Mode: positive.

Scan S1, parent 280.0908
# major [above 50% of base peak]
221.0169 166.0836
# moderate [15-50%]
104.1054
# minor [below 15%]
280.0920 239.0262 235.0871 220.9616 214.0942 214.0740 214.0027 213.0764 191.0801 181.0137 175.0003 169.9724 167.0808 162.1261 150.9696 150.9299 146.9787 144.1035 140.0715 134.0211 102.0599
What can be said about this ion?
Likely Glycero-3-phosphocholine, C[N+](C)(C)CCOP(=O)([O-])OCC(O)CO (C8H20NO6P, [M+Na]+). Likely class: Glycerophospholipids. RT = 18 s.
Peaks:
  280.0920 C8H20NNaO6P+ precursor
  221.0169 C5H11NaO6P+ (C3H9N lost)
  167.0808 C6H16O3P+
  104.1054 C5H14NO+ choline
Possible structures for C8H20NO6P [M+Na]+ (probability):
  72% Glycero-3-phosphocholine, C[N+](C)(C)CCOP(=O)([O-])OCC(O)CO
  10% beta-glycerylphosphocholine, C[N+](C)(C)CCOP(=O)([O-])OC(CO)CO
  18% something else

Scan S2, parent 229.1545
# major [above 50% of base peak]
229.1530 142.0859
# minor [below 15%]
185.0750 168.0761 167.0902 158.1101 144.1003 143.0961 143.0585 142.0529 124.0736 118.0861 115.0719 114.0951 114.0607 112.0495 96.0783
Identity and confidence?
Tentative composition C11H21N2O3+. This scan alone may not settle the call. RT = 20 s.
Peaks:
  229.1530 C11H21N2O3+ precursor
  142.0859 C7H12NO2+ (C4H9NO lost)
  124.0736 C7H10NO+
  118.0861 C5H12NO2+
Possible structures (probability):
  30% Tmap, CC(C(=O)N1CCCC1C(=O)[O-])[N+](C)(C)C as [M]+
  3% C[N+](C)(C)CCC(=O)N1CCCC1C(=O)O as [M]+ (in silico)
  67% something else

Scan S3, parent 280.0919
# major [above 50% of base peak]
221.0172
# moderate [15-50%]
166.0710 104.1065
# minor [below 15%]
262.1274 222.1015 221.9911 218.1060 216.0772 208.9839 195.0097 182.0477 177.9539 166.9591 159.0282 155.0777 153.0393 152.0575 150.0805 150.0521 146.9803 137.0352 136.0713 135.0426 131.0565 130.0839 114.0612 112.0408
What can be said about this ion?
Tentatively Glycero-3-phosphocholine, C[N+](C)(C)CCOP(=O)([O-])OCC(O)CO (C8H20NO6P, [M+Na]+). RT = 21 s.
Peaks:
  221.0172 C5H11NaO6P+ (C3H9N lost)
  146.9803 C2H5NaO4P+
  137.0352 C4H10O3P+
  135.0426 C8H7O2+
  104.1065 C5H14NO+
Possible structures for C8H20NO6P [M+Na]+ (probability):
  58% Glycero-3-phosphocholine, C[N+](C)(C)CCOP(=O)([O-])OCC(O)CO
  9% beta-glycerylphosphocholine, C[N+](C)(C)CCOP(=O)([O-])OC(CO)CO
  33% something else

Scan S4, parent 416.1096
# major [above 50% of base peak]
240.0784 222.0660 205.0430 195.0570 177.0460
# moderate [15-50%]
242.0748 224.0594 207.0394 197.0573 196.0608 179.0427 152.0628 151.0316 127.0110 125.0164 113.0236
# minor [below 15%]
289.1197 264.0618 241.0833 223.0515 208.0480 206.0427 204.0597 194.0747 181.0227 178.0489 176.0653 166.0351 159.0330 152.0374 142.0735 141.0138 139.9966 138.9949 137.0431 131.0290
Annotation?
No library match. Candidate ion formulas, none certain: C16H22N3O8S+, score 0.15. Precursor loses C6H8O6 to 240.0784. By mass alone: 113.0236 C5H5O3+. RT = 27 s

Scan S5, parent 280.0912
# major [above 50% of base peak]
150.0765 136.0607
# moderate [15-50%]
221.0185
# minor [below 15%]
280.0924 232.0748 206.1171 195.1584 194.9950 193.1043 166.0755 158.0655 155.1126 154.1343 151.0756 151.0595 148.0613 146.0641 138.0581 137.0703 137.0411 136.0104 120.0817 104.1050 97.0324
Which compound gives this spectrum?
Tentative composition C8H20NNaO6P+. This scan alone may not settle the call. RT = 30 s

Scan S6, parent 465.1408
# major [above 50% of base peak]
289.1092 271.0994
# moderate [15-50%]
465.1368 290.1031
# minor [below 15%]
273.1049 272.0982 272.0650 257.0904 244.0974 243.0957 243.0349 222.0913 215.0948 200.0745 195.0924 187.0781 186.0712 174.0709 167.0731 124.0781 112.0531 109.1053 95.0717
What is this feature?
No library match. Candidate ion formulas, none certain: C20H25N4O7S+, score 0.13. Precursor loses C6H8O6 to 289.1092. RT = 56 s

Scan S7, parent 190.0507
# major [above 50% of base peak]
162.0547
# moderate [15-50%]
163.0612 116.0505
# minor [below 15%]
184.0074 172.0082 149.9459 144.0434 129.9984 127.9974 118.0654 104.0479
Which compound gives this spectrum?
Tentative composition C10H8NO3+. This scan alone may not settle the call. RT = 82 s.
Peaks:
  162.0547 C9H8NO2+ (CO lost)
  144.0434 C9H6NO+ (CH2O2 lost)
  118.0654 C8H8N+ (C2O3 lost)
  104.0479 C7H6N+ (C3H2O3 lost)
Possible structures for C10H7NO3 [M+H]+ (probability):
  29% Kynurenic acid, O=C(O)c1cc(=O)c2ccccc2[nH]1
  71% something else

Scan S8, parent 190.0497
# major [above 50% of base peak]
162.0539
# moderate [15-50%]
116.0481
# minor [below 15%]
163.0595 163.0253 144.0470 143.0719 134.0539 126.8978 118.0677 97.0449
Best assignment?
Tentative composition C10H8NO3+. This scan alone may not settle the call. RT = 88 s.
Peaks:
  162.0539 C9H8NO2+ (CO lost)
  116.0481 C8H6N+ (C2H2O3 lost)
Possible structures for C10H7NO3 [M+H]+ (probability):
  15% Kynurenic acid, O=C(O)c1cc(=O)c2ccccc2[nH]1
  4% 8-hydroxy-2-quinolinecarboxylic acid, O=C(O)c1ccc2cccc(O)c2n1
  81% something else

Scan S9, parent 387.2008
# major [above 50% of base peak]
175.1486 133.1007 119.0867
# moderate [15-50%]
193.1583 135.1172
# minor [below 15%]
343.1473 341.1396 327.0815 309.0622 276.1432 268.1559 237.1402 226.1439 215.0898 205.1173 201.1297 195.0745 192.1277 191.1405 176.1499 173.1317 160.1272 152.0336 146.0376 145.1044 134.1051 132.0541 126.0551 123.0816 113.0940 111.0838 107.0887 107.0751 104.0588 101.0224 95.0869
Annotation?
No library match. No formula scored well. By mass alone: 135.1172 C10H15+, 133.1007 C10H13+. RT = 152 s

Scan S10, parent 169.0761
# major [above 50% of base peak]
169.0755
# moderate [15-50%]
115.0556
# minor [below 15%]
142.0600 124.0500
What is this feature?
Ion formula C11H9N2+; adduct and structure open. This scan alone may not settle the call. RT = 159 s

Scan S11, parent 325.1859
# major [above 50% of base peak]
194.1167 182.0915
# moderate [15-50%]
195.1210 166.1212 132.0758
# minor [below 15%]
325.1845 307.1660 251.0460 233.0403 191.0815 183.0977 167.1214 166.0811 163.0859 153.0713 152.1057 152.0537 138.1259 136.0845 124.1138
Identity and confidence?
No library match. Candidate ion formulas, none certain: C15H25N4O4+, score 0.16. RT = 160 s

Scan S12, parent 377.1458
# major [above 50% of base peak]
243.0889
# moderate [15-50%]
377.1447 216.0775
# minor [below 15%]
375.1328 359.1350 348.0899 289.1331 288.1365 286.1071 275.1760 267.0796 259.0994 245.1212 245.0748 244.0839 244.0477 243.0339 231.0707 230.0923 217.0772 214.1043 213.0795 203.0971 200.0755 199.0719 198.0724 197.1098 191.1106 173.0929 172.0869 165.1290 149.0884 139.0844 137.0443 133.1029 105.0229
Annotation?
Likely Riboflavin, Cc1cc2nc3c(=O)[nH]c(=O)nc-3n(CC(O)C(O)C(O)CO)c2cc1C (C17H20N4O6, [M+H]+). RT = 165 s.
Peaks:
  377.1447 C17H21N4O6+ precursor
  359.1350 C17H19N4O5+ (H2O lost)
  245.0748 C9H13N2O6+
  244.0839 C16H10N3+
  243.0339 C7H7N4O6+
  172.0869 C10H10N3+
Possible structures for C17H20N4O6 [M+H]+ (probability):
  81% Riboflavin, Cc1cc2nc3c(=O)[nH]c(=O)nc-3n(CC(O)C(O)C(O)CO)c2cc1C
  6% Cc1cc2nc3[nH]c(=O)n(CC(O)C(O)C(O)CO)c(=O)c3nc2cc1C
  3% Cc1ccc2c(nc3c(=O)[nH]c(=O)nc-3n2CC(O)C(O)C(O)CO)c1C
  3% Cc1ccc2nc3c(=O)[nH]c(=O)nc-3n(CC(O)C(O)C(O)CO)c2c1C
  7% something else

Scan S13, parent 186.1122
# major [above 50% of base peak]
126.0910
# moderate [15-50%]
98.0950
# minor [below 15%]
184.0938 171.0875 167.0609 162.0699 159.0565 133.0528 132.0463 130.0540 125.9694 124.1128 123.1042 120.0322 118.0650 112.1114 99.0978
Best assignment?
C9H16NO3+; most likely C9H15NO3 as [M+H]+. No structure assigned. RT = 172 s.
Peaks:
  126.0910 C7H12NO+ (C2H4O2 lost)
  124.1128 C8H14N+ (CH2O3 lost)
  118.0650 C8H8N+ (CH8O3 lost)
  112.1114 C7H14N+ (C2H2O3 lost)
  98.0950 C6H12N+ (C3H4O3 lost)

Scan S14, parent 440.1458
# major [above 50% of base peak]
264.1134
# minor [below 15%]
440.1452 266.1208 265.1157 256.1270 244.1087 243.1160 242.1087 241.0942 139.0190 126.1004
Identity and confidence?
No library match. Candidate ion formulas, none certain: C19H26N3O7S+, score 0.12. Precursor loses C6H8O6 to 264.1134. RT = 176 s

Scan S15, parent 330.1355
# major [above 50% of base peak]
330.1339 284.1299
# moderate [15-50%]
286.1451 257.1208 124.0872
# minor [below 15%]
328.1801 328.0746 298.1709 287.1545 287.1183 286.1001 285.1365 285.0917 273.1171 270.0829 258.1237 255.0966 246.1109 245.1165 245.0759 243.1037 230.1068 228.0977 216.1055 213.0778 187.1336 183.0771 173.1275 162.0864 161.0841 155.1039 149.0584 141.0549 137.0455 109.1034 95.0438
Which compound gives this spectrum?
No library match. No formula scored well. Precursor loses CO2 to 286.1451, CH2O2 to 284.1299. RT = 178 s

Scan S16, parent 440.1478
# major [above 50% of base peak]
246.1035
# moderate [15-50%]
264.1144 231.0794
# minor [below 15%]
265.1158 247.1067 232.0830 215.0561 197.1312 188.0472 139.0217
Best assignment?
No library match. Candidate ion formulas, none certain: C19H26N3O7S+, score 0.17. Precursor loses C6H8O6 to 264.1144. RT = 183 s

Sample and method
Source given for the study: animalia
Acquired on: maXis
Preparation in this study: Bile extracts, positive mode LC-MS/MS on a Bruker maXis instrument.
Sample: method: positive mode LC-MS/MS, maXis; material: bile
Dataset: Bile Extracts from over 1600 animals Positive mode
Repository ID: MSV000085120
